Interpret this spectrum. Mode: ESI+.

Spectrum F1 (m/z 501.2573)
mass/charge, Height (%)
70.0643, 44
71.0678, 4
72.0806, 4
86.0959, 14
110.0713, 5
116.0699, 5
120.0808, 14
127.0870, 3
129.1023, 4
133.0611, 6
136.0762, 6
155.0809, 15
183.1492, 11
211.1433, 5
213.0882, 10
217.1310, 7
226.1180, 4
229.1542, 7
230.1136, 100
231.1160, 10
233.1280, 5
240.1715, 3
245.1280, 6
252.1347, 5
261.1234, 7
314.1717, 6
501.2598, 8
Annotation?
Fragments with one fitting formula: 86.0959 C5H12N+, 70.0643 C4H8N+. Often a marker: 70.0643 (proline immonium); isomers are possible. Elutes at 4.7 min.

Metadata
Organism or sample type: Burkholderia
MS platform: impact
Medium: LB
Extract: solid-phase extraction
Strain: Burkholderia multivorans ATCC 17616
Time: 24 h
Dataset: Burkholderia trimethoprim LB
Tags: Burkholderia, Trimethoprim
